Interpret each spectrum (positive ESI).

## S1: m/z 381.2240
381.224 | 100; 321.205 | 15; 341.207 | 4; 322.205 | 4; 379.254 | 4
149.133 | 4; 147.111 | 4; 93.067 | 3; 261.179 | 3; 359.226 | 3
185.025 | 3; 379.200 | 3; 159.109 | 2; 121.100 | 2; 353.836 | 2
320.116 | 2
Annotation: Best ion formula, uncertain: C19H34NaO6+. This scan alone may not settle the call. Retention 6.1 min.

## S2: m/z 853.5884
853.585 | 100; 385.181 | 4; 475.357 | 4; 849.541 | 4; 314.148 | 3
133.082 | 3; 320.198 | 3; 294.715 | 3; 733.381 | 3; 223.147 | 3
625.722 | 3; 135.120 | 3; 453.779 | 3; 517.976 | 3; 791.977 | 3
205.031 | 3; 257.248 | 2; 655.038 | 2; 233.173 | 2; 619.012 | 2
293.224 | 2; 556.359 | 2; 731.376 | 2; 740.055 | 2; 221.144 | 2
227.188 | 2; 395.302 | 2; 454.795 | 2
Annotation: Best ion formula, uncertain: C42H86NaO15+. This ion alone may not settle the call. Retention 6.1 min.

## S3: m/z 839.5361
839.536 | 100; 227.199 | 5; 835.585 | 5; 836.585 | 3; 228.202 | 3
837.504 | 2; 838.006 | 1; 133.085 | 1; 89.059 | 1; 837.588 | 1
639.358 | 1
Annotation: Tentatively CCCCCCCCCCCC(=O)OCCOCCOCCOCCOCCOCCOCCOCCOCCOCCOCCOCCOCCOCCO or a related isomer (C40H80O16, [M+Na]+). Retention 6.2 min.

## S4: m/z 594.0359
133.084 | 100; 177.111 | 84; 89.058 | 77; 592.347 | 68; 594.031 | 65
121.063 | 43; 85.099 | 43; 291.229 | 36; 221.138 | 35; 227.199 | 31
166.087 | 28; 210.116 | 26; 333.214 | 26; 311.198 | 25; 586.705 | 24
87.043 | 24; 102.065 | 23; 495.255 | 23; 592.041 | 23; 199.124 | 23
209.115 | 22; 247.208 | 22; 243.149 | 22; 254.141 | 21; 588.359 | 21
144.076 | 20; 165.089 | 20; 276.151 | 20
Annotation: By mass alone: 102.065 C3H8N3O+, 87.043 C4H7O2+. Retention 6.2 min.

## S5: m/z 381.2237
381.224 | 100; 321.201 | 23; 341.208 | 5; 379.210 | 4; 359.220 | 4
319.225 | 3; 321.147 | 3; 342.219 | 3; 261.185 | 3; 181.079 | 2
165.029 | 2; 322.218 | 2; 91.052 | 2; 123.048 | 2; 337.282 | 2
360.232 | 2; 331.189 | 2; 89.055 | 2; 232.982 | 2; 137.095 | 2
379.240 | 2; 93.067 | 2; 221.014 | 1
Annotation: Neutral losses: C2H4O2 to 321.201. Best ion formula, uncertain: C19H34NaO6+. This scan alone may not settle the call. Confidence 0.87. Retention 6.1 min.

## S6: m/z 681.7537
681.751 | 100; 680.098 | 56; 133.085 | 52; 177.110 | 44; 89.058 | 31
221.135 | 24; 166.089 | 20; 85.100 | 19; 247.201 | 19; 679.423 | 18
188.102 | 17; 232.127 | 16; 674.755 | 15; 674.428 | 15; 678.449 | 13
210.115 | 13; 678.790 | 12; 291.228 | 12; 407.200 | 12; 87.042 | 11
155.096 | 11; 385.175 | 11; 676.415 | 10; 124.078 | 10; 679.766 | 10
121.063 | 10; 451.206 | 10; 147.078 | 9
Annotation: By mass alone: 85.100 C6H13+. Retention 6.2 min.

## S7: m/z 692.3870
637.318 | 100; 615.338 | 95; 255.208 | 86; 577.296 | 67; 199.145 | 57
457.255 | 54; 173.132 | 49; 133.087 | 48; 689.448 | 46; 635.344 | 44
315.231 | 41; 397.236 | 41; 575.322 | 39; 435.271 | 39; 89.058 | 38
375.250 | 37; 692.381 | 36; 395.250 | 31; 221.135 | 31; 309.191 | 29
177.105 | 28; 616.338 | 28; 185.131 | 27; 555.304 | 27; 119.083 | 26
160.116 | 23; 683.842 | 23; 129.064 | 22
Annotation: Best ion formula, uncertain: C33H58NO14+. This scan alone may not settle the call. Retention 6.1 min.

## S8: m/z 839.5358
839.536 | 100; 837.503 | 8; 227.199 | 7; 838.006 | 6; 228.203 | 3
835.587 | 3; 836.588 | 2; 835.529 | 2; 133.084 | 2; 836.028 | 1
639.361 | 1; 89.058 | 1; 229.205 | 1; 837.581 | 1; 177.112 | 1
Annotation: Best ion formula, uncertain: C40H80NaO16+. Retention 6.2 min.

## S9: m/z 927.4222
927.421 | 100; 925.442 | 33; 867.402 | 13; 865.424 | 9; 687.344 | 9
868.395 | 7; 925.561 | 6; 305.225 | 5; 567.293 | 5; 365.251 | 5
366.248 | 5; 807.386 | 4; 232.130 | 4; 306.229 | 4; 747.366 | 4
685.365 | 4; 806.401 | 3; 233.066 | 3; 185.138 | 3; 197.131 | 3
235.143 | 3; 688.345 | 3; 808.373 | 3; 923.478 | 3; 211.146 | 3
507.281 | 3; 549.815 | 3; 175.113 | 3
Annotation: Neutral losses: C2H4O2 to 867.402. Best ion formula, uncertain: C43H68NaO20+. This scan alone may not settle the call. Retention 6.1 min.

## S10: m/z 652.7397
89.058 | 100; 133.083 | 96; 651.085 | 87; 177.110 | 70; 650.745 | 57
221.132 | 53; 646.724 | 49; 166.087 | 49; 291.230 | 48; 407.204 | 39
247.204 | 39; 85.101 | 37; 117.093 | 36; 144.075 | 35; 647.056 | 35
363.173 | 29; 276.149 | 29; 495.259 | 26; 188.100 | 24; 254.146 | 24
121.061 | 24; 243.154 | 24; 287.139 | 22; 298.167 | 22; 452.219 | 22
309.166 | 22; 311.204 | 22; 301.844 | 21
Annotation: By mass alone: 166.087 C9H12NO2+, 85.101 C6H13+. Retention 6.2 min.

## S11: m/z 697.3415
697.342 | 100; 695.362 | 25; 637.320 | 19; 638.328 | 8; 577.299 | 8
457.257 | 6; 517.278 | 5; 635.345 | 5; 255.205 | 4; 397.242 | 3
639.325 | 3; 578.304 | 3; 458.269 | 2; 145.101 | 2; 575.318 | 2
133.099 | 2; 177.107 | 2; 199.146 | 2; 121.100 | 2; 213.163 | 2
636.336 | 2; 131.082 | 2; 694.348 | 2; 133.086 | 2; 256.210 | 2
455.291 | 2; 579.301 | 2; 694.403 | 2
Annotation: Neutral losses: C2H4O2 to 637.320, C6H12O6 to 517.278. Best ion formula, uncertain: C33H54NaO14+. This scan alone may not settle the call. Confidence 0.74. Retention 6.1 min.

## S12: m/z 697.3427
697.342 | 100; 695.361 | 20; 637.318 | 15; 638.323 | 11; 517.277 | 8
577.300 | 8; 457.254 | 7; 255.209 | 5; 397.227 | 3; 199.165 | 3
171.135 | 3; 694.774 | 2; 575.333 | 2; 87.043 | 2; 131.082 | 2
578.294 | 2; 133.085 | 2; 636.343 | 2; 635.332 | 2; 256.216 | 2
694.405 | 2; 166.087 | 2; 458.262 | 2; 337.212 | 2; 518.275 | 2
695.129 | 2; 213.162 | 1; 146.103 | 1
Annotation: Neutral losses: C2H4O2 to 637.318, C6H12O6 to 517.277. Best ion formula, uncertain: C33H54NaO14+. This scan alone may not settle the call. Confidence 0.73. Retention 6.1 min.

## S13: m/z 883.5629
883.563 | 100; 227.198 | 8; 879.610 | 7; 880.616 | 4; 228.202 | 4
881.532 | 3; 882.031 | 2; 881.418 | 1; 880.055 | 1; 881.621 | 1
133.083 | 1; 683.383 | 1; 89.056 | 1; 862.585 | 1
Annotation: Best ion formula, uncertain: C42H84NaO17+. This ion alone may not settle the call. Retention 6.2 min.

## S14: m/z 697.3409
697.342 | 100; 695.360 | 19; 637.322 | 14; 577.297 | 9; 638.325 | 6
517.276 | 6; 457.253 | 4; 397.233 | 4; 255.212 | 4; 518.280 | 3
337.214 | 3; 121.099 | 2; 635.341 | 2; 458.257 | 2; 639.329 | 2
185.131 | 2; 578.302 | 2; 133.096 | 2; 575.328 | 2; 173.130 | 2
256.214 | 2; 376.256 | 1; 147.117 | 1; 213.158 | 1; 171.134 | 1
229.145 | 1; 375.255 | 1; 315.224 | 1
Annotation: Neutral losses: C2H4O2 to 637.322, C6H12O6 to 517.276. Best ion formula, uncertain: C33H54NaO14+. This scan alone may not settle the call. Confidence 0.75. Retention 6.1 min.

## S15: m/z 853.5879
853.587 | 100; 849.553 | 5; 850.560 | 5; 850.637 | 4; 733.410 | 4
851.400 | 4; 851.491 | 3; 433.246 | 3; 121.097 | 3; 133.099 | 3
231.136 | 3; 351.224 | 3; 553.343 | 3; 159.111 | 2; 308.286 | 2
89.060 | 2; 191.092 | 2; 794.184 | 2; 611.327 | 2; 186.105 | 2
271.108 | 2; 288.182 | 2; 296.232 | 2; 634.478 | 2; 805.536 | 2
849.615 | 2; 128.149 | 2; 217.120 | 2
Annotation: Best ion formula, uncertain: C42H86NaO15+. This ion alone may not settle the call. Retention 6.1 min.

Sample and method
Organism: Homo sapiens
Acquired on: maXis impact HD
Study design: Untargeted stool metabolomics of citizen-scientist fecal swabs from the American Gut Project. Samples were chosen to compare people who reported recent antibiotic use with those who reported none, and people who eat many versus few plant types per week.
Extract: 90% ethanol-water
Material: stool (fecal swab)
Method: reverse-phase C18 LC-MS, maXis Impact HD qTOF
Dataset: American Gut Phase 1 - Metabolomics
